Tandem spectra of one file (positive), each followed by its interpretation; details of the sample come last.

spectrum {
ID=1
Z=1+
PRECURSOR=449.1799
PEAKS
81.0341[0.129] <C5H5O+>
107.0860[0.043] <C8H11+>
141.0550[0.064] <C7H9O3+>
147.0805[0.042] <C10H11O+>
177.0909[0.041] <C11H13O2+>
181.0862[0.044] <C10H13O3+>
185.0964[0.038] <C13H13O+>
187.0755[0.050] <C12H11O2+>
189.0908[0.045] <C12H13O2+>
213.0912[0.040] <C14H13O2+>
218.9571[0.125]
222.1261[0.046] <C13H18O3+•>
223.1120[0.039] <C16H15O+>
241.0865[0.042] <C15H13O3+>
243.1023[0.038] <C15H15O3+>
265.1224[0.036] <C18H17O2+>
269.1170[0.054] <C17H17O3+>
279.1014[0.049]
283.0967[0.057] <C17H15O4+>
283.1328[0.044] <C18H19O3+>
287.1272[0.040]
297.1485[0.041] <C19H21O3+>
303.3426[0.059]
325.1436[0.045] <C20H21O4+>
329.1024[0.037] <C18H17O6+>
329.1384[0.038] <C19H21O5+>
343.1531[0.038]
371.1128[0.039] <C20H19O7+ (C3H10O2 lost)>
371.1487[0.038]
389.1241[0.042] <C20H21O8+ (C3H8O lost)>
389.1604[0.067] <C21H25O7+ (C2H4O2 lost)>
403.1745[0.046]
417.1171[0.057]
431.1347[0.043]
431.1700[0.060] <C23H27O8+ (H2O lost)>
449.1793[1.000] <precursor>
}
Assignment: Ion formula probably C23H29O9+. Estimated probability 0.77. It comes off at 8.3 min.

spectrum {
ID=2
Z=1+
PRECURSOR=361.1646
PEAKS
185.0964[0.070] <C13H13O+>
199.1117[0.071] <C14H15O+>
209.0961[0.067] <C15H13O+>
211.1118[0.066] <C15H15O+>
213.0912[0.107] <C14H13O2+>
215.1068[0.070] <C14H15O2+>
227.1068[0.113] <C15H15O2+>
231.1018[0.077] <C14H15O3+>
241.0860[0.103] <C15H13O3+>
241.1222[0.093] <C16H17O2+>
245.1174[0.065] <C15H17O3+>
255.1016[0.134] <C16H15O3+>
255.1380[0.110] <C17H19O2+>
257.1172[0.059] <C16H17O3+>
259.0963[0.062] <C15H15O4+>
259.1336[0.062] <C16H19O3+>
269.0800[0.071]
269.1171[0.108] <C17H17O3+ (C3H8O3 lost)>
269.1542[0.064] <C18H21O2+ (C2H4O4 lost)>
273.1119[0.130] <C16H17O4+ (C4H8O2 lost)>
273.1480[0.064]
283.0942[0.089]
283.1329[0.111] <C18H19O3+ (C2H6O3 lost)>
287.0902[0.063]
287.1273[0.103]
287.1630[0.065]
301.1057[0.151]
301.1422[0.169]
315.1206[0.096]
315.1587[0.153]
329.0996[0.084]
329.1355[0.097]
329.1726[0.091]
343.1154[0.078]
343.1527[0.146]
361.1639[1.000] <precursor>
}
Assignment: Ion formula C20H25O6+; adduct and structure open. Estimated probability 0.98. It comes off at 8.4 min.
Possible structures for C20H24O6 [M+H]+ (probability): COC(=O)C12C(=O)CCCC1CC(=O)C1=C2CCC2(C)C(=O)CCC12O 0.13 | not listed 0.87

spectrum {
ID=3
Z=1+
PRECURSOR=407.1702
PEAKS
83.0500[0.048] <C5H7O+>
173.0965[0.048] <C12H13O+>
175.0755[0.045] <C11H11O2+>
189.0911[0.054] <C12H13O2+>
199.1121[0.052] <C14H15O+>
213.0912[0.053] <C14H13O2+>
215.1069[0.060] <C14H15O2+>
217.0861[0.045] <C13H13O3+>
218.1270[0.051]
218.1398[0.052]
241.0860[0.047] <C15H13O3+>
241.1226[0.078] <C16H17O2+>
255.1017[0.066] <C16H15O3+>
255.1379[0.049] <C17H19O2+>
259.1333[0.054] <C16H19O3+>
269.0807[0.048]
269.1178[0.054] <C17H17O3+>
273.1122[0.052] <C16H17O4+>
283.1328[0.056] <C18H19O3+>
287.0915[0.062] <C16H15O5+>
287.1279[0.061] <C17H19O4+>
297.1489[0.046] <C19H21O3+>
301.1073[0.074] <C17H17O5+>
303.3293[0.080]
315.1240[0.048] <C18H19O5+ (C3H8O3 lost)>
319.1171[0.052]
329.1018[0.050] <C18H17O6+ (C3H10O2 lost)>
329.1382[0.067]
333.1339[0.052] <C18H21O6+ (C3H6O2 lost)>
347.1117[0.056]
347.1497[0.078] <C19H23O6+ (C2H4O2 lost)>
357.1336[0.061] <C20H21O6+ (CH6O2 lost)>
361.1656[0.051] <C20H25O6+ (CH2O2 lost)>
389.1571[0.094]
389.2794[0.152]
407.1689[1.000] <precursor>
}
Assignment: Likely formula C21H26O8 ([M+H]+, ion C21H27O8+). Estimated probability 0.78. It comes off at 8.3 min.
Possible structures for C21H26O8 [M+H]+ (probability): Ailantinol A, COC(=O)C(C)C1CC(=O)OC2CC3C(C)=CC(=O)C(O)C3(C)C3C(=O)OCC213 0.32 | COC(=O)CC1C(C)C(=O)OC2CC3C(C)=CC(=O)C(O)C3(C)C3C(=O)OCC213 0.03 | not listed 0.65

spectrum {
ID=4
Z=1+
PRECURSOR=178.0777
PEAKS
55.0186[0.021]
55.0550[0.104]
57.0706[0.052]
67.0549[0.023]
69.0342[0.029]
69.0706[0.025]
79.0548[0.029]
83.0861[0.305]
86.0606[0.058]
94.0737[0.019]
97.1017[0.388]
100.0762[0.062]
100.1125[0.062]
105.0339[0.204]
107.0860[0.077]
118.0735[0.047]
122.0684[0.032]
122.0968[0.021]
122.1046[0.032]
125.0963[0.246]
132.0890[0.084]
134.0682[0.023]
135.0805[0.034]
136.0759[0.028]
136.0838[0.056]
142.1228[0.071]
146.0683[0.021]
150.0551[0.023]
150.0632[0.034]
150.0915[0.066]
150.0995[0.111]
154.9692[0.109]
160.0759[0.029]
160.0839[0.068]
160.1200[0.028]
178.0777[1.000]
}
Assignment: Low-mass fragments fit 100.1125 C6H14N+, 100.0762 C5H10NO+. It comes off at 8.5 min.

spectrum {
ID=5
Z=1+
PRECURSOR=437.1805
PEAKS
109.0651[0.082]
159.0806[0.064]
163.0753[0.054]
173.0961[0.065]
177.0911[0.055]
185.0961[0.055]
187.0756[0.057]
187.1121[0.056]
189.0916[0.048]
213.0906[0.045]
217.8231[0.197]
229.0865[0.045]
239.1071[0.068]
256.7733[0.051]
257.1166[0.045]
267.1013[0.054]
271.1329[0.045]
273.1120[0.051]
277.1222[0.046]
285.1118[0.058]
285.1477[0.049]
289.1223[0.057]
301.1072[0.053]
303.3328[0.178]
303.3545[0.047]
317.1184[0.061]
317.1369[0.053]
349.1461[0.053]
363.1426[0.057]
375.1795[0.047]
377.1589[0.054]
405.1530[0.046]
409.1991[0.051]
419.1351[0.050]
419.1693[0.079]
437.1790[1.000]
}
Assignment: Precursor loses C6H12O6 to 257.1166. Low-mass fragments fit 173.0961 C12H13O+, 109.0651 C7H9O+. It comes off at 8.4 min.

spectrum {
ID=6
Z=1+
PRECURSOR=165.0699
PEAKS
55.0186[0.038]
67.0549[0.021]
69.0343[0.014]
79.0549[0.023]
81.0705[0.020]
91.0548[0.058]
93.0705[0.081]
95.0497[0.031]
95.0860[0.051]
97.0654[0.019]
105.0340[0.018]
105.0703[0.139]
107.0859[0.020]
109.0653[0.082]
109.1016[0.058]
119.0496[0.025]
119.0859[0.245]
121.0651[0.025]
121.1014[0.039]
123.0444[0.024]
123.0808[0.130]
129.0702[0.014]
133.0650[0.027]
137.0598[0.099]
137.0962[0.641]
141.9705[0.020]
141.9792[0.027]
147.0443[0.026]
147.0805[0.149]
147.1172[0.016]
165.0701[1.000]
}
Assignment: Low-mass fragments fit 91.0548 C7H7+. It comes off at 8.3 min.

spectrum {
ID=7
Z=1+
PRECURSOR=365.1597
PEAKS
185.0963[0.086] <C13H13O+>
187.0757[0.079] <C12H11O2+>
199.0757[0.090] <C13H11O2+>
201.0913[0.079] <C13H13O2+>
213.0915[0.128] <C14H13O2+>
217.0858[0.091] <C13H13O3+>
218.1918[0.088]
227.1073[0.096] <C15H15O2+>
231.1017[0.126] <C14H15O3+>
241.0859[0.077]
241.1226[0.088] <C16H17O2+>
245.0811[0.092] <C14H13O4+>
245.1176[0.117] <C15H17O3+>
259.0966[0.110] <C15H15O4+>
259.1333[0.096] <C16H19O3+>
263.1067[0.091] <C18H15O2+>
273.1123[0.100] <C16H17O4+ (C3H8O3 lost)>
277.1068[0.091] <C15H17O5+ (C4H8O2 lost)>
277.1230[0.119]
287.0914[0.093] <C16H15O5+ (C3H10O2 lost)>
287.1271[0.154]
291.1018[0.092]
291.1222[0.112]
291.1388[0.078]
303.3419[0.100]
305.1011[0.088]
305.1176[0.153]
305.1382[0.190] <C17H21O5+ (C2H4O2 lost)>
305.1560[0.130]
319.1327[0.108]
319.1537[0.102]
333.1100[0.097]
333.1332[0.095] <C18H21O6+ (CH4O lost)>
337.1444[0.125]
347.1453[0.118]
365.1588[1.000] <precursor>
}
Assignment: Likely formula C19H24O7 ([M+H]+, ion C19H25O7+). Estimated probability 0.75. It comes off at 8.4 min.

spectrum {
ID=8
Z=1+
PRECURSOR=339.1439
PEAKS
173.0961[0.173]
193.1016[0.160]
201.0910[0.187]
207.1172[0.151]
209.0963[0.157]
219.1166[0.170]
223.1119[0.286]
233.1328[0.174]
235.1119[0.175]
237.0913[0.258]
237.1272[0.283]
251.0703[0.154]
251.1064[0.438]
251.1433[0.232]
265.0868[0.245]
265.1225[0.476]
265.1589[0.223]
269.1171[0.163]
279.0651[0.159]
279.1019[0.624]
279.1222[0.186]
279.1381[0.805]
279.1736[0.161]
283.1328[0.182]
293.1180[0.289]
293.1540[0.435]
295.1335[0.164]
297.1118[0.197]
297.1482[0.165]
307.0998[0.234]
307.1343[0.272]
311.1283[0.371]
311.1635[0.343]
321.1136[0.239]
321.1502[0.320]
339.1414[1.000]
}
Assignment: Ion formula C17H23O7+; adduct and structure open. Another ion of the same compound would help confirm this. It comes off at 8.4 min.

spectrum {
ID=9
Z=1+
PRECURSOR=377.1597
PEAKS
159.0807[0.046] <C11H11O+>
173.0964[0.047] <C12H13O+>
185.0962[0.050] <C13H13O+>
197.0963[0.042] <C14H13O+>
199.1120[0.042] <C14H15O+>
211.1118[0.079] <C15H15O+>
215.1072[0.067] <C14H15O2+>
225.0913[0.058] <C15H13O2+>
229.0865[0.063] <C14H13O3+>
229.1227[0.076] <C15H17O2+>
239.1063[0.077] <C16H15O2+>
243.1017[0.065] <C15H15O3+>
243.1382[0.046] <C16H19O2+>
253.1224[0.056] <C17H17O2+>
257.0811[0.052] <C15H13O4+>
257.1175[0.093] <C16H17O3+>
267.1020[0.043] <C17H15O3+>
271.0968[0.086] <C16H15O4+>
271.1327[0.088] <C17H19O3+>
273.1121[0.046] <C16H17O4+>
285.0753[0.046]
285.1123[0.081] <C17H17O4+ (C3H8O3 lost)>
289.1070[0.063] <C16H17O5+ (C4H8O2 lost)>
299.0921[0.058] <C17H15O5+ (C3H10O2 lost)>
299.1277[0.105] <C18H19O4+ (C2H6O3 lost)>
303.1205[0.078]
313.1432[0.051]
317.1022[0.077] <C17H17O6+ (C3H8O lost)>
317.1174[0.044]
317.1349[0.141]
327.1229[0.055] <C19H19O5+ (CH6O2 lost)>
331.1150[0.054]
331.1525[0.113]
345.1319[0.099]
359.1478[0.114]
377.1588[1.000] <precursor>
}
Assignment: Likely formula C20H24O7 ([M+H]+, ion C20H25O7+). Estimated probability 0.75. It comes off at 8.4 min.

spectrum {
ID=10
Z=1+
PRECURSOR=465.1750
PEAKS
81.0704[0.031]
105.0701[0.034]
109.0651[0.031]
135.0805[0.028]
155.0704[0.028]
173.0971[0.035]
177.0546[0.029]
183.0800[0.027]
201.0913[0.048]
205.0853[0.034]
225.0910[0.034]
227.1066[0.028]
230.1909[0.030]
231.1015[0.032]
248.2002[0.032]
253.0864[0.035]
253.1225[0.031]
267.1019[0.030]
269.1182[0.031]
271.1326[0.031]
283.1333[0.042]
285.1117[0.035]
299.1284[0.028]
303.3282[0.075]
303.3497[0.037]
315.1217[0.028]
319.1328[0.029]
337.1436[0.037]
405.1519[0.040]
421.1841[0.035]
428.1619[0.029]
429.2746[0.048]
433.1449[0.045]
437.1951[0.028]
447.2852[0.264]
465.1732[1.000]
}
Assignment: Precursor loses C6H12O6 to 285.1117. Low-mass fragments fit 155.0704 C8H11O3+, 135.0805 C9H11O+, 109.0651 C7H9O+, 105.0701 C8H9+, 81.0704 C6H9+. It comes off at 8.4 min.

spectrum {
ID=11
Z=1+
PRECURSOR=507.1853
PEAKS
83.0498[0.039] <C5H7O+>
133.1012[0.029] <C10H13+>
135.0806[0.034] <C9H11O+>
137.0602[0.030] <C8H9O2+>
149.0963[0.033] <C10H13O+>
151.0757[0.041] <C9H11O2+>
153.0547[0.032] <C8H9O3+>
159.0807[0.039] <C11H11O+>
163.0753[0.030] <C10H11O2+>
173.0966[0.047] <C12H13O+>
205.0871[0.041] <C12H13O3+>
215.1074[0.031] <C14H15O2+>
217.0868[0.036] <C13H13O3+>
223.0963[0.031] <C12H15O4+>
231.1016[0.040] <C14H15O3+>
239.1069[0.029] <C16H15O2+>
243.1024[0.036] <C15H15O3+>
249.0912[0.030] <C17H13O2+>
253.1230[0.033] <C17H17O2+>
257.1176[0.040] <C16H17O3+>
263.1075[0.035] <C18H15O2+>
295.1347[0.034]
297.1120[0.045] <C18H17O4+>
297.1499[0.037] <C19H21O3+>
303.3326[0.118]
323.0909[0.035]
429.1609[0.036]
445.1843[0.035]
447.1652[0.030] <C23H27O9+ (C2H4O2 lost)>
457.1506[0.030] <C24H25O9+ (CH6O2 lost)>
461.1841[0.033]
475.1678[0.066]
475.2099[0.034]
489.1385[0.033]
489.1754[0.069] <C25H29O10+ (H2O lost)>
507.1845[1.000] <precursor>
}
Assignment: Ion formula probably C25H31O11+. This scan alone may not settle the call. Estimated probability 0.80. It comes off at 8.3 min.

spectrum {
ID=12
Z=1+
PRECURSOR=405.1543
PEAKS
109.0654[0.036] <C7H9O+>
185.0965[0.033] <C13H13O+>
199.1123[0.035] <C14H15O+>
215.1069[0.034] <C14H15O2+>
217.0863[0.033] <C13H13O3+>
223.1121[0.033] <C16H15O+>
227.1068[0.042] <C15H15O2+>
229.0862[0.034] <C14H13O3+>
239.1066[0.063] <C16H15O2+>
243.1018[0.046] <C15H15O3+>
253.0863[0.037] <C16H13O3+>
253.1225[0.049] <C17H17O2+>
257.1173[0.041] <C16H17O3+>
267.1018[0.034] <C17H15O3+>
267.1383[0.035] <C18H19O2+>
271.0969[0.034] <C16H15O4+>
271.1333[0.033] <C17H19O3+>
281.1166[0.047]
285.1107[0.048]
299.0919[0.032] <C17H15O5+>
299.1274[0.066]
303.3377[0.064]
313.1042[0.055]
313.1434[0.043] <C19H21O4+ (C2H4O4 lost)>
317.1385[0.038] <C18H21O5+ (C3H4O3 lost)>
327.1228[0.076] <C19H19O5+ (C2H6O3 lost)>
327.1596[0.043] <C20H23O4+ (CH2O4 lost)>
331.1172[0.032]
341.1388[0.043] <C20H21O5+ (CH2O2 + H2O lost)>
345.1302[0.079]
359.1121[0.037]
359.1457[0.063]
373.1285[0.059] <C20H21O7+ (CH4O lost)>
387.1400[0.070]
387.1816[0.059]
405.1536[1.000] <precursor>
}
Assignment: Likely formula C21H24O8 ([M+H]+, ion C21H25O8+). Estimated probability 0.79. It comes off at 8.3 min.

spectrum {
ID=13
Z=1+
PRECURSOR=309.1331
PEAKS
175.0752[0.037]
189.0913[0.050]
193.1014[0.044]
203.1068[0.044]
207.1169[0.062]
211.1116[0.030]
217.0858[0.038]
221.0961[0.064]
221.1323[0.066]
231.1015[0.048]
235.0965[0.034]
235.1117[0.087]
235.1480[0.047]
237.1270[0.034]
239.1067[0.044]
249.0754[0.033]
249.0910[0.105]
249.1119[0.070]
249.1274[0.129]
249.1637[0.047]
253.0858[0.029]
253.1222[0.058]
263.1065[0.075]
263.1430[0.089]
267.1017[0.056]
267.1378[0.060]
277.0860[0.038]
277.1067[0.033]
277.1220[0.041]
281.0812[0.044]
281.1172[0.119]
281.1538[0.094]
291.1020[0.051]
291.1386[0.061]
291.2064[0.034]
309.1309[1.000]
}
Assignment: Precursor loses CH4O to 277.1067, C2H4O2 to 249.1119. It comes off at 8.4 min.

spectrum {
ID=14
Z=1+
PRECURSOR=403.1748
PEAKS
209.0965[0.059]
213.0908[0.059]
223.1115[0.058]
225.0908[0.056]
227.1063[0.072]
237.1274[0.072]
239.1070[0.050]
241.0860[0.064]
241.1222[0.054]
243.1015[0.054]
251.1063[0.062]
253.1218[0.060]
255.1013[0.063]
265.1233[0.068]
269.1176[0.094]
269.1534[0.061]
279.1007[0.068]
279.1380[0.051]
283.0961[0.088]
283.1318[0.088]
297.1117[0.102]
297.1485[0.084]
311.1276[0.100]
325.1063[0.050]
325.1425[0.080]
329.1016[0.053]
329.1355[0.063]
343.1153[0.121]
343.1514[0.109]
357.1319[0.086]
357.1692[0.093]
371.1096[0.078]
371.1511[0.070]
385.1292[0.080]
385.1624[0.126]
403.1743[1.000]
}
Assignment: Likely formula C22H26O7 ([M+H]+, ion C22H27O7+). It comes off at 8.4 min.

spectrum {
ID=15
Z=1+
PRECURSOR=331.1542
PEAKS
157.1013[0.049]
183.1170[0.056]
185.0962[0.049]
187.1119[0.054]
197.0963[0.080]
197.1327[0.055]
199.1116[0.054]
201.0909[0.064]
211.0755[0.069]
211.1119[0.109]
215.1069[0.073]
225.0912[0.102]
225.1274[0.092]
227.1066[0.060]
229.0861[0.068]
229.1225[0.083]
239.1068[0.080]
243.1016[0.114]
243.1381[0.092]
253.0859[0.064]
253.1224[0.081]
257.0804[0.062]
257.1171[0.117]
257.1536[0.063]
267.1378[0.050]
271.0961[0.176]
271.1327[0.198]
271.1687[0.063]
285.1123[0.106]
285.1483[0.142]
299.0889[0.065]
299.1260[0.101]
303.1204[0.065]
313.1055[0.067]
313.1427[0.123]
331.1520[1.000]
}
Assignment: Precursor loses CH2O2 to 285.1483, C2H6O to 285.1123, C2H4O2 to 271.1327, C2H2O3 to 257.1536. Low-mass fragments fit 157.1013 C12H13+. It comes off at 8.4 min.

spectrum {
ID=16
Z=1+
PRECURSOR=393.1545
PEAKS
157.1015[0.043] <C12H13+>
161.0961[0.047] <C11H13O+>
173.0964[0.049] <C12H13O+>
185.0966[0.050] <C13H13O+>
187.0755[0.041] <C12H11O2+>
199.1122[0.044] <C14H15O+>
201.0916[0.043] <C13H13O2+>
203.1069[0.058] <C13H15O2+>
213.0912[0.061] <C14H13O2+>
218.0030[0.048]
218.0164[0.048]
229.1228[0.042] <C15H17O2+>
241.0864[0.063] <C15H13O3+>
241.1224[0.046] <C16H17O2+>
245.1176[0.057] <C15H17O3+>
255.1019[0.080] <C16H15O3+>
255.1383[0.041] <C17H19O2+>
259.1329[0.060] <C16H19O3+>
269.1177[0.048] <C17H17O3+>
273.1125[0.053] <C16H17O4+>
283.0971[0.054] <C17H15O4+>
287.1279[0.067] <C17H19O4+>
297.1122[0.047] <C18H17O4+ (C2H8O4 lost)>
301.1073[0.070] <C17H17O5+ (C3H8O3 lost)>
301.1437[0.042] <C18H21O4+ (C2H4O4 lost)>
303.3467[0.069]
315.1215[0.109]
319.1339[0.045]
333.0966[0.054]
333.1338[0.065] <C18H21O6+ (C2H4O2 lost)>
333.1494[0.054]
343.1181[0.064] <C19H19O6+ (CH6O2 lost)>
351.1588[0.045]
361.1274[0.069]
375.1399[0.074]
393.1534[1.000] <precursor>
}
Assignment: Ion formula probably C20H25O8+. Estimated probability 0.80. It comes off at 8.3 min.

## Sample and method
Listed for the study as a whole: Synechococcus, environmental samples
Mass spectrometer: Orbitrap QExactive HF
Study design: Interlaboratory comparison of LC-MS/MS analysis of marine dissolved organic matter and algal extracts. Samples include algal extract, a marine DOM mixture, and their mixtures at different ratios, with blanks and QC.
Preparation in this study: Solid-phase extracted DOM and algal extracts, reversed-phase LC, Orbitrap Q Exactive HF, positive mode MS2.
Sample: material: mixture of algal extract and marine DOM
Study: DOM Interlab-LCMS 2021 - lab15
Accession: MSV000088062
